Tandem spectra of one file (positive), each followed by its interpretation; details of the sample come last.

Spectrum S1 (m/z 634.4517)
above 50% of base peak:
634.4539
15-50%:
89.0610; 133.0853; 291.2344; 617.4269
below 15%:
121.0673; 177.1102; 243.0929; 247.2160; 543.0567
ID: Losses from the precursor: NH3 to 617.4269. Peaks explained: 617.4269 C33H61O10+, 291.2344 C19H31O2+, 89.0610 C4H9O2+. Tentative composition C33H64NO10+. RT = 9.0 min

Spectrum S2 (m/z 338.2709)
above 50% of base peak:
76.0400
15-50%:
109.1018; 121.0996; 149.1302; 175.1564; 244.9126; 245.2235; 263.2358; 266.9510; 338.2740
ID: Assigned ions: 263.2358 C18H31O+, 109.1018 C8H13+, 76.0400 C2H6NO2+. C20H36NO3+; most likely C20H35NO3 as [M+H]+. No structure assigned. RT = 9.1 min

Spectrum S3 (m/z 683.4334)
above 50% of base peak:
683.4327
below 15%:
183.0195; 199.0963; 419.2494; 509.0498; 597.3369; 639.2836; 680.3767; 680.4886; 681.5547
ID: Tentative composition C35H64NaO11+. This ion alone may not settle the call. RT = 9.0 min

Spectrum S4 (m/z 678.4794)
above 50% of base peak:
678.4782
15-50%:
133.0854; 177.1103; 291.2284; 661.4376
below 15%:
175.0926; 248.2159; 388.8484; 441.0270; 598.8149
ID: Tentative composition C35H68NO11+. A better scan would help confirm this. RT = 9.0 min

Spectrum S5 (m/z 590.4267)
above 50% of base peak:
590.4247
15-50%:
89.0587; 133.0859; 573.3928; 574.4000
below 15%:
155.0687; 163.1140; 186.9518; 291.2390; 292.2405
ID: Tentative composition C31H60NO9+. RT = 9.0 min

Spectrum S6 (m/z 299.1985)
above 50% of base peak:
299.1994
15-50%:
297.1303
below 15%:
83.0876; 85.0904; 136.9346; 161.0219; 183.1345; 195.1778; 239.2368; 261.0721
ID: Ion formula C18H28NaO2+; adduct and structure open. This ion alone may not settle the call. RT = 9.3 min

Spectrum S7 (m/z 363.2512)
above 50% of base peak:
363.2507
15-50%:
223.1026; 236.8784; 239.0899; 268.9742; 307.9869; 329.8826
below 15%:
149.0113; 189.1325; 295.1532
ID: Tentative composition C20H36NaO4+. This ion alone may not settle the call. Some main peaks are unassigned, so the spectrum may be mixed. RT = 9.5 min

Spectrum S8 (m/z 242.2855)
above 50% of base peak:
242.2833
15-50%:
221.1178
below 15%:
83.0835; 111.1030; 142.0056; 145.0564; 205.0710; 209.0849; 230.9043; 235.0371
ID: Tentative composition C16H36N+. A better scan would help confirm this. RT = 9.4 min

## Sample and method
Sample origin: Mus musculus
Instrument: maXis
Material: liver
Project: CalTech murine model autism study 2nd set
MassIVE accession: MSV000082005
